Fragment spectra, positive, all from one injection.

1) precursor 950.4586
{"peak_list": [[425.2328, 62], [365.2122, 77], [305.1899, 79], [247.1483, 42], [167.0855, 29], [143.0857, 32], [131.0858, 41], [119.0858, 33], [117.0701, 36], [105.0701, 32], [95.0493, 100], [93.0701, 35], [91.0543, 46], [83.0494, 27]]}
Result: Fragments with one fitting formula: 143.0857 C11H11+, 131.0858 C10H11+, 119.0858 C9H11+, 117.0701 C9H9+, 105.0701 C8H9+, 95.0493 C6H7O+, 93.0701 C7H9+, 91.0543 C7H7+, 83.0494 C5H7O+. Commonly read as 91.0543 (benzyl or tropylium), though other structures fit. Formula: undetermined. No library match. tR 221 s.

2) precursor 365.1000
{"peak_list": [[365.1000, 100, "C19H18NaO6+ (precursor)"], [211.0945, 4], [201.1481, 4], [197.1906, 4], [193.1223, 3], [168.0659, 3], [151.0966, 4], [149.0600, 11, "C9H9O2+"], [139.1116, 3], [138.0552, 9], [109.1012, 5, "C8H13+"], [95.0857, 4, "C7H11+"], [83.0857, 3, "C6H11+"], [81.0702, 5, "C6H9+"]]}
Result: C19H18NaO6+; most likely C19H18O6 as [M+Na]+. No structure assigned. A better scan would help confirm this. tR 221 s.

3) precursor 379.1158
{"peak_list": [[379.1160, 100, "C20H20NaO6+ (precursor)"], [241.1436, 28], [179.1071, 7, "C11H15O2+"], [163.0757, 12, "C10H11O2+"], [151.1119, 8, "C10H15O+"], [149.0600, 25, "C9H9O2+"], [133.1013, 11, "C10H13+"], [107.0856, 9, "C8H11+"], [105.0337, 31, "C7H5O+"], [99.0442, 20, "C5H7O2+"], [95.0856, 9, "C7H11+"], [93.0699, 8, "C7H9+"], [81.0701, 8, "C6H9+"], [73.0288, 8, "C3H5O2+"]]}
Result: C20H20NaO6+; most likely C20H20O6 as [M+Na]+. No structure assigned. A better scan would help confirm this. tR 220 s.
Ranked candidates for C20H20O6 [M+Na]+: Pluviatilol, COc1cc(C2OCC3C(c4ccc5c(c4)OCO5)OCC23)ccc1O (0.12); something else (0.88)

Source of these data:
Source: Homo sapiens
MS platform: Q Exactive
Time: day 6
Extract: ethanol-water (9:1)
Material: feces
Method: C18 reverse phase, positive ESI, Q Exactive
